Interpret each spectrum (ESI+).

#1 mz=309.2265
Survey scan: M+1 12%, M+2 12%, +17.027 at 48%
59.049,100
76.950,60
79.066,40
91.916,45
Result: The ion is C15H33O6+. This scan alone may not settle the call. Much of the strong signal is not assigned to this ion. RT 19.2 min. Collision energy 50.

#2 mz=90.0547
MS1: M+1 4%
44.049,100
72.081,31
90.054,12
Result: [M+H]+ of C3H7NO2; best candidate, uncertain: Alanine, CC(N)C(=O)O. Confidence 0.51. RT 19.2 min. Collision energy 50.
Assigned peaks: m/z 90.054 precursor | m/z 44.049 C2H6N+ (loss of CH2O2)
Structure candidates for C3H7NO2 [M+H]+, most likely first: 51% Alanine, CC(N)C(=O)O | 13% Sarcosine, CNCC(=O)O | 36% something else

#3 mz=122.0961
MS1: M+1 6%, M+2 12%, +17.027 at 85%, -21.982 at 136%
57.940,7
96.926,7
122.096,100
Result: The ion is C8H12N+. This scan alone may not settle the call. RT 19.2 min. Collision energy 50.

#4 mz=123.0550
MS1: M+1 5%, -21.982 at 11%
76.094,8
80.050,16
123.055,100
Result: Likely formula C6H6N2O ([M+H]+, ion C6H7N2O+). This scan alone may not settle the call. Confidence 0.78. RT 19.2 min. Collision energy 50.
Assigned peaks: m/z 123.055 precursor | m/z 80.050 C5H6N+ (loss of HNCO)
Structure candidates for C6H6N2O [M+H]+, most likely first: 45% Nicotinamide, NC(=O)c1cccnc1 | 10% Isonicotinamide, NC(=O)c1ccncc1 | 45% something else

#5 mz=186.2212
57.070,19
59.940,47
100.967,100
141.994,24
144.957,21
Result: Best ion formula, uncertain: C12H28N+. Much of the strong signal is not assigned to this ion. The spectrum may be mixed. RT 19.2 min. Collision energy 50.

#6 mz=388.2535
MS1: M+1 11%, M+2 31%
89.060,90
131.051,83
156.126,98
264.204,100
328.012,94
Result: Best ion formula, uncertain: C16H38NO9+. This scan alone may not settle the call. Much of the strong signal is not assigned to this ion. RT 19.2 min. Collision energy 50.

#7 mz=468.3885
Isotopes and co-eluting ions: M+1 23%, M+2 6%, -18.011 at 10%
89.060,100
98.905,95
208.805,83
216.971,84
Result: Best ion formula, uncertain: C24H54NO7+. This scan alone may not settle the call. Much of the strong signal is not assigned to this ion. RT 19.2 min. Collision energy 50.

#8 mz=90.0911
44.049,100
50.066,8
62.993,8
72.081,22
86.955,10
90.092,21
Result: Likely formula C4H11NO ([M+H]+, ion C4H12NO+). Confidence 0.85. The spectrum may be mixed. RT 19.2 min. Collision energy 50.
Assigned peaks: m/z 90.092 precursor | m/z 72.081 C4H10N+ (loss of H2O) | m/z 44.049 C2H6N+ (loss of C2H6O)
Structure candidates for C4H11NO [M+H]+, most likely first: 11% Dimethylethanolamine, CN(C)CCO | 3% 2-(ethylamino)ethanol, CCNCCO | 86% something else

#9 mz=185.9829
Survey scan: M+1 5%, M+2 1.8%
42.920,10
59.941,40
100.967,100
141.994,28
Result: Likely inorganic or metal-containing ion. This scan alone may not settle the call. Confidence 0.78. RT 19.2 min. Collision energy 50.

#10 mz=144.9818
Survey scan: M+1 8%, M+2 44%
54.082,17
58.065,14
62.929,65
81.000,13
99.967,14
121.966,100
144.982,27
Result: Likely inorganic or metal-containing ion. This scan alone may not settle the call. Confidence 0.78. RT 19.3 min. Collision energy 50.

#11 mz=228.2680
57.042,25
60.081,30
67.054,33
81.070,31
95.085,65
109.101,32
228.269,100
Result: The ion is C15H34N+. The spectrum may be mixed. RT 19.3 min. Collision energy 50.

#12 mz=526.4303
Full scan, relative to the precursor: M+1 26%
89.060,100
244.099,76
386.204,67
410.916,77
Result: Best ion formula, uncertain: C27H60NO8+. This scan alone may not settle the call. Much of the strong signal is not assigned to this ion. RT 19.3 min. Collision energy 50.

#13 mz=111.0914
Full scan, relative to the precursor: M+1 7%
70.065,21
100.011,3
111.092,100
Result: The ion is C6H11N2+. This scan alone may not settle the call. Confidence 0.98. RT 19.3 min. Collision energy 50.
Assigned peaks: m/z 111.092 precursor | m/z 70.065 C4H8N+ (loss of C2H3N)

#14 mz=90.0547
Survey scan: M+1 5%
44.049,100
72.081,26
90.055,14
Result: [M+H]+ of C3H7NO2; best candidate, uncertain: Alanine, CC(N)C(=O)O. Confidence 0.51. RT 19.3 min. Collision energy 50.
Assigned peaks: m/z 90.055 precursor | m/z 44.049 C2H6N+ (loss of CH2O2)
Structure candidates for C3H7NO2 [M+H]+, most likely first: 51% Alanine, CC(N)C(=O)O | 13% Sarcosine, CNCC(=O)O | 36% something else

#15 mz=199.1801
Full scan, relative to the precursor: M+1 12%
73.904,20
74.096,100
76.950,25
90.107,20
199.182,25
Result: Best ion formula, uncertain: C11H23N2O+. Confidence 0.72. RT 19.3 min. Collision energy 50.
Assigned peaks: m/z 199.182 precursor | m/z 74.096 C4H12N+ (loss of C7H11NO)

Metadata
Instrument: Thermo Orbitrap Exploris 240
Run type: blank
Study: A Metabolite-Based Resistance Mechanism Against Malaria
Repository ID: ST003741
